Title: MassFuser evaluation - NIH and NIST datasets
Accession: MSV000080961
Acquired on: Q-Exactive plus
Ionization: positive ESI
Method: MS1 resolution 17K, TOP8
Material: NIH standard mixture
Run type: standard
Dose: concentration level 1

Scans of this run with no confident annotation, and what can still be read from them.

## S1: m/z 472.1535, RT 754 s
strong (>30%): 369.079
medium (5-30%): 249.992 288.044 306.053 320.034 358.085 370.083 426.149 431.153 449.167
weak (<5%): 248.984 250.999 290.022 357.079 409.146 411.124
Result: Neutral losses: CH2O2 to 426.149. Tentative formulas, best first: C23H26N3O6S+ (89% of fragment height). If right, neutral C23H25N3O6S, [M+H]+. If C23H26N3O6S+: fragment formulas: 426.149 C22H24N3O4S+, 369.079 C20H17O5S+, 358.085 C17H16N3O4S+, 357.079 C19H17O5S+, 320.034 C13H10N3O5S+, 290.022 C12H8N3O4S+, 288.044 C13H10N3O3S+.

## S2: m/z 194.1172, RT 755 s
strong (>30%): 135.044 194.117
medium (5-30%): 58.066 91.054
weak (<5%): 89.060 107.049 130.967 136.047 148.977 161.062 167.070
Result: [M]+ of C11H16NO2; best candidate, uncertain: (4-carboxyphenyl)methyl-trimethylazanium, C[N+](C)(C)Cc1ccc(C(=O)O)cc1.
Structure candidates for C11H16NO2 [M]+, most likely first: (4-carboxyphenyl)methyl-trimethylazanium, C[N+](C)(C)Cc1ccc(C(=O)O)cc1: 0.55 | (3-carboxyphenyl)methyl-trimethylazanium, C[N+](C)(C)Cc1cccc(C(=O)O)c1: 0.06 | none of these: 0.39
Annotated peaks: 58.066 = C3H8N+ (loss of C8H8O2) | 91.054 = C7H7+ (loss of C4H9NO2) | 107.049 = C7H7O+ (loss of C4H9NO) | 135.044 = C8H7O2+ (loss of C3H9N) | 194.117 = precursor

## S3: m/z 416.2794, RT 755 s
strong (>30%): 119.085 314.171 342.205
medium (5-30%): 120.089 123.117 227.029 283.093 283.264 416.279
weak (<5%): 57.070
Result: By mass alone: 123.117 C9H15+, 119.085 C9H11+.

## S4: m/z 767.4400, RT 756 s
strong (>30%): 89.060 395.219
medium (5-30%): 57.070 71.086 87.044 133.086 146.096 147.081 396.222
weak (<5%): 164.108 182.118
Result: By mass alone: 146.096 C10H12N+, 133.086 C6H13O3+, 89.060 C4H9O2+, 87.044 C4H7O2+, 71.086 C5H11+, 57.070 C4H9+.

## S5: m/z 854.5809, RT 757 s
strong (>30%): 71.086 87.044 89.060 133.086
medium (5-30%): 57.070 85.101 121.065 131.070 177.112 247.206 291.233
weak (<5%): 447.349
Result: [M+NH4]+ of C43H80O15; a weak lead is CCCCCCCCCc1ccc(OCCOCCOCCOCCOCCOCCOCCOCCOCCOCCOCCOCCOCCOCCO)cc1 or something close to it. Likely class: Phenol ethers.
Structure candidates for C43H80O15 [M+NH4]+, most likely first: CCCCCCCCCc1ccc(OCCOCCOCCOCCOCCOCCOCCOCCOCCOCCOCCOCCOCCOCCO)cc1: 0.33 | CCC(C)CCC(CC)c1ccc(OCCOCCOCCOCCOCCOCCOCCOCCOCCOCCOCCOCCOCCOCCO)cc1: 0.06 | CCCCCCC(C)(C)c1ccc(OCCOCCOCCOCCOCCOCCOCCOCCOCCOCCOCCOCCOCCOCCO)cc1: 0.04 | none of these: 0.57
Annotated peaks: 57.070 = C4H9+ | 71.086 = C5H11+ | 85.101 = C6H13+ | 87.044 = C4H7O2+ | 89.060 = C4H9O2+ | 121.065 = C8H9O+ | 131.070 = C6H11O3+ | 133.086 = C6H13O3+ | 177.112 = C8H17O4+ | 247.206 = C17H27O+ | 291.233 = C19H31O2+

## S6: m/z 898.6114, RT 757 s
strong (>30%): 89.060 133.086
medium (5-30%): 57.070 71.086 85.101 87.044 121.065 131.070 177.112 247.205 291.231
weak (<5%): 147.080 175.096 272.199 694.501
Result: [M+NH4]+ of C45H84O16; a weak lead is CCCCCCCCCc1ccc(OCCOCCOCCOCCOCCOCCOCCOCCOCCOCCOCCOCCOCCOCCOCCO)cc1 or something close to it. Likely class: Phenol ethers.
Structure candidates for C45H84O16 [M+NH4]+, most likely first: CCCCCCCCCc1ccc(OCCOCCOCCOCCOCCOCCOCCOCCOCCOCCOCCOCCOCCOCCOCCO)cc1: 0.38 | CCCCCCCCCc1ccccc1OCCOCCOCCOCCOCCOCCOCCOCCOCCOCCOCCOCCOCCOCCOCCO: 0.06 | CCC(C)CCC(CC)c1ccc(OCCOCCOCCOCCOCCOCCOCCOCCOCCOCCOCCOCCOCCOCCOCCO)cc1: 0.04 | CCCCCCC(C)(C)c1ccc(OCCOCCOCCOCCOCCOCCOCCOCCOCCOCCOCCOCCOCCOCCOCCO)cc1: 0.04 | CCCCCC(C)(CC)c1ccc(OCCOCCOCCOCCOCCOCCOCCOCCOCCOCCOCCOCCOCCOCCOCCO)cc1: 0.03 | none of these: 0.45
Annotated peaks: 57.070 = C4H9+ | 71.086 = C5H11+ | 85.101 = C6H13+ | 87.044 = C4H7O2+ | 89.060 = C4H9O2+ | 121.065 = C8H9O+ | 131.070 = C6H11O3+ | 133.086 = C6H13O3+ | 147.080 = C10H11O+ | 175.096 = C8H15O4+ | 177.112 = C8H17O4+ | 247.205 = C17H27O+ | 291.231 = C19H31O2+

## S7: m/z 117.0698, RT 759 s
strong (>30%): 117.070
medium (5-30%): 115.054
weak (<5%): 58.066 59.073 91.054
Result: Composition C9H9+; not identified further.

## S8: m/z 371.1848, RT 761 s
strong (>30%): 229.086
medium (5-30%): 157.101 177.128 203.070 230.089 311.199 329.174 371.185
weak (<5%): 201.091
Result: C22H27O5+; most likely C22H26O5 as [M+H]+. No structure assigned.
Annotated peaks: 157.101 = C12H13+ | 177.128 = C12H17O+ (loss of C10H10O4) | 201.091 = C13H13O2+ (loss of C9H14O3) | 203.070 = C12H11O3+ (loss of C10H16O2) | 229.086 = C14H13O3+ (loss of C8H14O2) | 329.174 = C20H25O4+ (loss of C2H2O) | 371.185 = precursor

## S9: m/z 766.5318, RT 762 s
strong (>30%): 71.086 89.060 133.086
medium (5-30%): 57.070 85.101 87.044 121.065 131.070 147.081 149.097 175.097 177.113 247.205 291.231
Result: [M+NH4]+ of C39H72O13; a weak lead is CCCCCCCCCc1ccc(OCCOCCOCCOCCOCCOCCOCCOCCOCCOCCOCCOCCO)cc1 or something close to it.
Structure candidates for C39H72O13 [M+NH4]+, most likely first: CCCCCCCCCc1ccc(OCCOCCOCCOCCOCCOCCOCCOCCOCCOCCOCCOCCO)cc1: 0.34 | CCCCCCC(C)(C)c1ccc(OCCOCCOCCOCCOCCOCCOCCOCCOCCOCCOCCOCCO)cc1: 0.10 | CCC(C)CCC(CC)c1ccc(OCCOCCOCCOCCOCCOCCOCCOCCOCCOCCOCCOCCO)cc1: 0.06 | CCCCC(CCCC)c1ccc(OCCOCCOCCOCCOCCOCCOCCOCCOCCOCCOCCOCCO)cc1: 0.03 | none of these: 0.47
Annotated peaks: 57.070 = C4H9+ | 71.086 = C5H11+ | 85.101 = C6H13+ | 87.044 = C4H7O2+ | 89.060 = C4H9O2+ | 121.065 = C8H9O+ | 131.070 = C6H11O3+ | 133.086 = C6H13O3+ | 147.081 = C10H11O+ | 149.097 = C10H13O+ | 175.097 = C8H15O4+ | 177.113 = C8H17O4+ | 247.205 = C17H27O+ | 291.231 = C19H31O2+

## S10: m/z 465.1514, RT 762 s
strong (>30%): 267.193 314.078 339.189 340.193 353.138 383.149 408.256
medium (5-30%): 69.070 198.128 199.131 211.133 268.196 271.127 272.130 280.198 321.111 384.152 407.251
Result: Best ion formula, uncertain: C22H29N2O5S2+.

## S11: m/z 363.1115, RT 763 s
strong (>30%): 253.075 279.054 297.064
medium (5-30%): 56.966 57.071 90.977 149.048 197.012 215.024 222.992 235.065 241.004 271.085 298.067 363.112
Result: Likely metal adduct ion.

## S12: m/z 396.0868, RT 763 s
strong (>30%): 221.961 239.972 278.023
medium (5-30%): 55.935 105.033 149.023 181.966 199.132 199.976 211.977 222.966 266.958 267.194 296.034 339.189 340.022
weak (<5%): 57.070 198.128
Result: Likely inorganic or metal-containing ion.

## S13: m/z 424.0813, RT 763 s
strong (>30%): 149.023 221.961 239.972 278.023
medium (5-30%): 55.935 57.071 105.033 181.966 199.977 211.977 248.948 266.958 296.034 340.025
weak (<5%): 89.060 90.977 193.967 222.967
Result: Likely inorganic or metal-containing ion.

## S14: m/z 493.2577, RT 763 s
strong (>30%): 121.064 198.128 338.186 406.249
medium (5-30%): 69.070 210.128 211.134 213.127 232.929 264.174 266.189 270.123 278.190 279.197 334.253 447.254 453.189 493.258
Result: C30H37O6+; most likely C30H36O6 as [M+H]+. No structure assigned. A better scan would help confirm this.
Structure candidates for C30H36O6 [M+H]+, most likely first: C=C1C(=O)OC2C3=C(C4CC3(C)C3(C4)C(=O)OC4C5C(C)=CCC56OC6(C)CCC43)C(C)(O)CCC12: 0.15 | none of these: 0.85
Annotated peaks: 69.070 = C5H9+ | 121.064 = C8H9O+ | 211.134 = C12H19O3+ | 213.127 = C15H17O+ | 266.189 = C16H26O3+• | 338.186 = C22H26O3+• | 406.249 = C27H34O3+• | 447.254 = C29H35O4+ (loss of CH2O2) | 493.258 = precursor

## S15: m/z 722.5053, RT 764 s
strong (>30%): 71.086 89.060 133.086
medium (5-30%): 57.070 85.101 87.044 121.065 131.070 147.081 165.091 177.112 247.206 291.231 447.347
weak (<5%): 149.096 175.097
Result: [M+NH4]+ of C37H68O12; a weak lead is CCCCCCCCCc1ccc(OCCOCCOCCOCCOCCOCCOCCOCCOCCOCCOCCO)cc1 or something close to it. Likely class: Phenol ethers.
Structure candidates for C37H68O12 [M+NH4]+, most likely first: CCCCCCCCCc1ccc(OCCOCCOCCOCCOCCOCCOCCOCCOCCOCCOCCO)cc1: 0.37 | CCCCCCC(C)(C)c1ccc(OCCOCCOCCOCCOCCOCCOCCOCCOCCOCCOCCO)cc1: 0.11 | CCC(C)CCC(CC)c1ccc(OCCOCCOCCOCCOCCOCCOCCOCCOCCOCCOCCO)cc1: 0.06 | none of these: 0.46
Annotated peaks: 57.070 = C4H9+ | 71.086 = C5H11+ | 85.101 = C6H13+ | 87.044 = C4H7O2+ | 89.060 = C4H9O2+ | 121.065 = C8H9O+ | 131.070 = C6H11O3+ | 133.086 = C6H13O3+ | 147.081 = C10H11O+ | 149.096 = C10H13O+ | 165.091 = C10H13O2+ | 175.097 = C8H15O4+ | 177.112 = C8H17O4+ | 247.206 = C17H27O+ | 291.231 = C19H31O2+

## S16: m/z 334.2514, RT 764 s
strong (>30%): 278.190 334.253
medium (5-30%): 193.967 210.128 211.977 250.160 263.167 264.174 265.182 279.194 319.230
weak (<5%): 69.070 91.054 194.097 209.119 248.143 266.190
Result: C24H32N+; most likely C24H31N as [M+H]+. No structure assigned.
Annotated peaks: 69.070 = C5H9+ | 91.054 = C7H7+ | 194.097 = C14H12N+ (loss of C10H20) | 210.128 = C15H16N+ (loss of C9H16) | 248.143 = C18H18N+ (loss of C6H14) | 250.160 = C18H20N+ (loss of C6H12) | 263.167 = C19H21N+• | 264.174 = C19H22N+ (loss of C5H10) | 265.182 = C19H23N+• | 266.190 = C19H24N+ (loss of C5H8) | 278.190 = C20H24N+ (loss of C4H8) | 319.230 = C23H29N+• | 334.253 = precursor

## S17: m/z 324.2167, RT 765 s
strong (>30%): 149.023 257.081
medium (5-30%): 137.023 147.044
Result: C18H30NO4+; most likely C18H26O4 as [M+NH4]+. No structure assigned. Some main peaks are unassigned, so the spectrum may be mixed.

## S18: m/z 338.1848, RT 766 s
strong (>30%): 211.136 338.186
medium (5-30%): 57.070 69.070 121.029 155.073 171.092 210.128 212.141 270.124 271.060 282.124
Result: C20H24N3O2+; most likely C20H23N3O2 as [M+H]+. No structure assigned.
Annotated peaks: 57.070 = C4H9+ | 69.070 = C5H9+ | 121.029 = C7H5O2+ | 171.092 = C11H11N2+ (loss of C9H13NO2) | 210.128 = C15H16N+ (loss of C5H8N2O2) | 211.136 = C15H17N+• | 270.124 = C15H16N3O2+ (loss of C5H8) | 282.124 = C16H16N3O2+ (loss of C4H8) | 338.186 = precursor

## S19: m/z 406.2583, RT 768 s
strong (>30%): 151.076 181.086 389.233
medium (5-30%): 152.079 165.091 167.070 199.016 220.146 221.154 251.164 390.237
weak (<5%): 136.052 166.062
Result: [M+NH4]+ of C23H32O5, probably COc1ccc(CC(C)C(C)Cc2cc(OC)c(OC)c(OC)c2)cc1OC. Likely class: Dibenzylbutane lignans.
Structure candidates for C23H32O5 [M+NH4]+, most likely first: COc1ccc(CC(C)C(C)Cc2cc(OC)c(OC)c(OC)c2)cc1OC: 0.75 | none of these: 0.25
Annotated peaks: 151.076 = C9H11O2+ from *Cc1ccc(OC)c(OC)c1 | 165.091 = C10H13O2+ | 167.070 = C9H11O3+ from *c1cc(OC)c(OC)c(OC)c1 | 181.086 = C10H13O3+ from *Cc1cc(OC)c(OC)c(OC)c1 | 221.154 = C14H21O2+ from *CC(C)C(C)Cc1ccc(OC)c(OC)c1 | 251.164 = C15H23O3+ from *CC(C)C(C)Cc1cc(OC)c(OC)c(OC)c1 | 389.233 = C23H33O5+ (loss of NH3)

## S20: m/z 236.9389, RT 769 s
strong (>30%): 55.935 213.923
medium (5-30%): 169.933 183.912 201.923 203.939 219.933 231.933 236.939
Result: Likely inorganic or metal-containing ion.

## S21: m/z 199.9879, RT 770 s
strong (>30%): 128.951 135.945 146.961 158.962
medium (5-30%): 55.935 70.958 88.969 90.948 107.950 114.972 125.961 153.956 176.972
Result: Likely inorganic or metal-containing ion.

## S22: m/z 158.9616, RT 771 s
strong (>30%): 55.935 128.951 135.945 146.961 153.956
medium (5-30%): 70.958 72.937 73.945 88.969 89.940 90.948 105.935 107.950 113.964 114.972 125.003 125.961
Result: Likely inorganic or metal-containing ion.

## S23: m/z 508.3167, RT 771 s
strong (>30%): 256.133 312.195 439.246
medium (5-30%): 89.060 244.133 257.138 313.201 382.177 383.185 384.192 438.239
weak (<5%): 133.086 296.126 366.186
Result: By mass alone: 89.060 C4H9O2+. Tentative formulas, best first: C30H42N3O4+ (89% of fragment height).

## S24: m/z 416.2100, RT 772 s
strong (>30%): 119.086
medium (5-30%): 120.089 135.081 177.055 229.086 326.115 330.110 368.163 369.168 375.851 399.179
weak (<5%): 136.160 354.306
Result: By mass alone: 119.086 C9H11+. Tentative formulas, best first: C23H31ClN3O2+ (48% of fragment height).

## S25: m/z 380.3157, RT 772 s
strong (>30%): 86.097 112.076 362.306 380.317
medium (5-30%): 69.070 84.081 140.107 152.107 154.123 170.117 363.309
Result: Tentatively the lipid FA 18:2;O2 amide of piperidine (C23H41NO3, [M+H]+).
Annotated peaks: 69.070 = C5H9+ | 84.081 = C5H10N+ | 86.097 = C5H12N+ | 112.076 = C6H10NO+ | 140.107 = C8H14NO+ | 152.107 = C9H14NO+ | 154.123 = C9H16NO+ | 170.117 = C9H16NO2+ | 362.306 = C23H40NO2+ (loss of H2O) | 380.317 = precursor
